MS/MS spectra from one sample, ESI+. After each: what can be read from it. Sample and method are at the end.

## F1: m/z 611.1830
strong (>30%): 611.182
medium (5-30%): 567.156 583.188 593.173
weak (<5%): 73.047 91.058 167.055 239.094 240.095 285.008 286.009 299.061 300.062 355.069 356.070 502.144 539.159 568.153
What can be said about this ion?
Reads as siloxane background ion. This scan alone may not settle the call. It comes off at 5.5 min.

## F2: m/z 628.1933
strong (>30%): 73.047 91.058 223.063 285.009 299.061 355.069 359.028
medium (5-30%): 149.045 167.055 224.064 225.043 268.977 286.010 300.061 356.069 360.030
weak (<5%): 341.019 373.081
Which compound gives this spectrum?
Reads as siloxane background ion. It comes off at 7.9 min.

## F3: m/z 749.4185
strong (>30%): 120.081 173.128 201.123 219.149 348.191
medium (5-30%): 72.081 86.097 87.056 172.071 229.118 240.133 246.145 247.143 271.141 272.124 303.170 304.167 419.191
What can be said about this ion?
C35H57N8O10+; most likely C35H56N8O10 as [M+H]+. No structure assigned. It comes off at 5.7 min.
Assigned peaks: 240.133 = C11H18N3O3+ | 219.149 = C13H19N2O+ | 201.123 = C9H17N2O3+ | 173.128 = C8H17N2O2+ | 172.071 = C6H10N3O3+ | 120.081 = C8H10N+ | 87.056 = C3H7N2O+ | 86.097 = C5H12N+ | 72.081 = C4H10N+

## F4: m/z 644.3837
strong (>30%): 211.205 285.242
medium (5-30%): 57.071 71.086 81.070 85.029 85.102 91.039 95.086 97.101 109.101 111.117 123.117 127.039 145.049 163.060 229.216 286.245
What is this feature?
Ion formula probably C29H58NO14+. It comes off at 7.7 min.
Assigned peaks: 285.242 = C17H33O3+ | 229.216 = C14H29O2+ | 211.205 = C14H27O+ | 163.060 = C6H11O5+ | 145.049 = C6H9O4+ | 127.039 = C6H7O3+ | 123.117 = C9H15+ | 111.117 = C8H15+ | 109.101 = C8H13+ | 97.101 = C7H13+ | 95.086 = C7H11+ | 91.039 = C3H7O3+ | 85.102 = C6H13+ | 85.029 = C4H5O2+ | 81.070 = C6H9+ | 71.086 = C5H11+ | 57.071 = C4H9+

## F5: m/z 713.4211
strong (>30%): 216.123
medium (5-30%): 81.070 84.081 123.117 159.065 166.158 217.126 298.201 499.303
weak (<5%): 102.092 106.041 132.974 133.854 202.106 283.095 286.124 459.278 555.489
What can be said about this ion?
Ion formula probably C36H61N2O12+. It comes off at 5.7 min.
Assigned peaks: 499.303 = C25H43N2O8+ | 298.201 = C16H28NO4+ | 216.123 = C10H18NO4+ | 202.106 = C9H16NO4+ | 166.158 = C11H20N+ | 159.065 = C7H11O4+ | 123.117 = C9H15+ | 84.081 = C5H10N+ | 81.070 = C6H9+

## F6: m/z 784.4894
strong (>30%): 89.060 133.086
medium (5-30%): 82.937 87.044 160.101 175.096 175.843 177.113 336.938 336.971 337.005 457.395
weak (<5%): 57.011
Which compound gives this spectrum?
Likely HO-PEG17-OH, OCCOCCOCCOCCOCCOCCOCCOCCOCCOCCOCCOCCOCCOCCOCCOCCOCCO (C34H70O18, [M+NH4]+). Likely class: Organooxygen compounds. It comes off at 5.4 min.
Ranked candidates for C34H70O18 [M+NH4]+: 0.85 HO-PEG17-OH, OCCOCCOCCOCCOCCOCCOCCOCCOCCOCCOCCOCCOCCOCCOCCOCCOCCO | 0.15 none of these
Assigned peaks: 177.113 = C8H17O4+ | 175.096 = C8H15O4+ | 133.086 = C6H13O3+ | 89.060 = C4H9O2+ | 87.044 = C4H7O2+

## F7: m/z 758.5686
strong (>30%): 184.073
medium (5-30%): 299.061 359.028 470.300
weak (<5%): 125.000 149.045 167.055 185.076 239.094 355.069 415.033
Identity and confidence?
C42H81NO8P+; most likely C42H80NO8P as [M+H]+. No structure assigned. Likely class: Glycerophospholipids. It comes off at 7.2 min.
Assigned peaks: 470.300 = C25H45NO5P+ | 184.073 = C5H15NO4P+

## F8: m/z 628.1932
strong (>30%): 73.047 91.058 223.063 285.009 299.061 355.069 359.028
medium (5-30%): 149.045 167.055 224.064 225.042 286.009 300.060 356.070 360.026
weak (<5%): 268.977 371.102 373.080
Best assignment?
Reads as siloxane background ion. It comes off at 8.4 min.

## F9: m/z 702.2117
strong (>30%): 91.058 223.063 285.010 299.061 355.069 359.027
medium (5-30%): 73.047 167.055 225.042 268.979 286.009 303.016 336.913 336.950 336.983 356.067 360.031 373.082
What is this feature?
Reads as siloxane background ion. It comes off at 8.5 min.

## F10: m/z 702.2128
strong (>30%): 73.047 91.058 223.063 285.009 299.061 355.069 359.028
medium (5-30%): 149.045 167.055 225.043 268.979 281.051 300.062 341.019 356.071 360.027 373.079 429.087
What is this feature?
Reads as siloxane background ion. It comes off at 7.3 min.

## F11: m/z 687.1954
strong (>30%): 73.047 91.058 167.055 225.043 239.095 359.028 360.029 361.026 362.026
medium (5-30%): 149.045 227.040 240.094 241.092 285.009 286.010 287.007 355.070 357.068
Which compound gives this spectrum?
Reads as siloxane background ion. It comes off at 7.7 min.

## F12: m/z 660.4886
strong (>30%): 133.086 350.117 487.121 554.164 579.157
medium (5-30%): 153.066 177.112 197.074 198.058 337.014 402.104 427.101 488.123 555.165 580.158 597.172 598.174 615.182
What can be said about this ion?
Ion formula C32H70NO12+; adduct and structure open. This scan alone may not settle the call. Much of the strong signal is not assigned to this ion. It comes off at 7.0 min.

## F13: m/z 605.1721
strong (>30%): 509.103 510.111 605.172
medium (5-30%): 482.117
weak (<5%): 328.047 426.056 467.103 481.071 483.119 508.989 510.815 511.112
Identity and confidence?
[M+Na]+ of C26H30N8O4S2; best candidate, uncertain: Microcyclamide GL582, CCC(C)C1NC(=O)c2nc(oc2C)C(C)NC(=O)c2csc(n2)C(Cc2cncn2C)NC(=O)c2csc1n2. It comes off at 6.9 min.
Ranked candidates for C26H30N8O4S2 [M+Na]+: 0.69 Microcyclamide GL582, CCC(C)C1NC(=O)c2nc(oc2C)C(C)NC(=O)c2csc(n2)C(Cc2cncn2C)NC(=O)c2csc1n2 | 0.31 none of these

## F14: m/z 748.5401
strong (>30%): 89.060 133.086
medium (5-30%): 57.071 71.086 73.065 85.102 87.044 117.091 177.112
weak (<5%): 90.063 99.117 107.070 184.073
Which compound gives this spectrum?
Tentatively CCCCCCCCCCOCCOCCOCCOCCOCCOCCOCCOCCOCCOCCOCCOCCOCCO or a related isomer (C36H74O14, [M+NH4]+). Likely class: Organooxygen compounds. It comes off at 8.5 min.
Ranked candidates for C36H74O14 [M+NH4]+: 0.61 CCCCCCCCCCOCCOCCOCCOCCOCCOCCOCCOCCOCCOCCOCCOCCOCCO | 0.39 none of these
Assigned peaks: 177.112 = C8H17O4+ | 133.086 = C6H13O3+ | 117.091 = C6H13O2+ | 89.060 = C4H9O2+ | 87.044 = C4H7O2+ | 85.102 = C6H13+ | 73.065 = C4H9O+ | 71.086 = C5H11+ | 57.071 = C4H9+

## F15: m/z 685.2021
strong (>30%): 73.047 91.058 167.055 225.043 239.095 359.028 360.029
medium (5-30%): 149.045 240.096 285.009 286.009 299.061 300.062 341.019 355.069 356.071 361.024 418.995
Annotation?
Reads as siloxane background ion. This scan alone may not settle the call. It comes off at 8.6 min.

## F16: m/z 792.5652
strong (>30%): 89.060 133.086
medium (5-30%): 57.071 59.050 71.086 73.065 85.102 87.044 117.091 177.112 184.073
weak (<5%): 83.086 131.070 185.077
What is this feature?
[M+NH4]+ of C38H78O15; probably CCCCCCCCCCOCCOCCOCCOCCOCCOCCOCCOCCOCCOCCOCCOCCOCCOCCO or a near isomer. Likely class: Organooxygen compounds. It comes off at 8.4 min.
Ranked candidates for C38H78O15 [M+NH4]+: 0.70 CCCCCCCCCCOCCOCCOCCOCCOCCOCCOCCOCCOCCOCCOCCOCCOCCOCCO | 0.30 none of these
Assigned peaks: 177.112 = C8H17O4+ | 133.086 = C6H13O3+ | 117.091 = C6H13O2+ | 89.060 = C4H9O2+ | 87.044 = C4H7O2+ | 85.102 = C6H13+ | 73.065 = C4H9O+ | 71.086 = C5H11+ | 59.050 = C3H7O+ | 57.071 = C4H9+

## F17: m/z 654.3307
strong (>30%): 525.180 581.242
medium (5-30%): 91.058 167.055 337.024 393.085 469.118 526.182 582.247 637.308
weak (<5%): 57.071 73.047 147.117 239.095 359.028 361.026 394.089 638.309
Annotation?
Ion formula probably C33H54NO8P2+. This spectrum alone may not be enough to confirm it. It comes off at 7.6 min.
Ranked candidates for C33H50O8P2 [M+NH4]+: 0.30 CC(C)(C)c1ccc(OP2(=O)OCC3(CO2)COP(=O)(Oc2ccc(C(C)(C)C)cc2C(C)(C)C)OC3)c(C(C)(C)C)c1 | 0.70 none of these
Assigned peaks: 637.308 = C33H51O8P2+ loss of NH3 | 581.242 = C29H43O8P2+ loss of C4H11N | 525.180 = C25H35O8P2+ | 469.118 = C21H27O8P2+ | 393.085 = C15H23O8P2+ | 361.026 = C13H15O8P2+ | 57.071 = C4H9+

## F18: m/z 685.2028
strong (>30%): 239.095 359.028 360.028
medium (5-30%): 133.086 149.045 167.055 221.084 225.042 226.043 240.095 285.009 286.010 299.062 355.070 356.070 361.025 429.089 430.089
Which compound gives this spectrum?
Reads as siloxane background ion. It comes off at 6.2 min.

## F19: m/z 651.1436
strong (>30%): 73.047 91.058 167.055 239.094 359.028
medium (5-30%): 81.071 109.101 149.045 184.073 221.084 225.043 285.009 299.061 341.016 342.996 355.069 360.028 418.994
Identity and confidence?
Reads as siloxane background ion. It comes off at 8.3 min.

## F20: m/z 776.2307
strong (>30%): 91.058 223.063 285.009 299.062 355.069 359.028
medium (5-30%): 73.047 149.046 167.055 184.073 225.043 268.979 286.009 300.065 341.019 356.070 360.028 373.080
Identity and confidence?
Reads as siloxane background ion. It comes off at 8.5 min.

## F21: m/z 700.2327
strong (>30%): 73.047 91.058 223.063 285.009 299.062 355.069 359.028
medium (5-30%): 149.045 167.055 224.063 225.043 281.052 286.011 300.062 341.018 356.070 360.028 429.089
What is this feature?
Reads as siloxane background ion. It comes off at 8.0 min.

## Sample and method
Organism: Microcystis aeruginosa
Mass spectrometer: Orbitrap Fusion
Strain: PCC9806
Method: Orbitrap Fusion
Title: Microcystis cobalamin chemotyping
Tags: Microcystis, cobalamin
Repository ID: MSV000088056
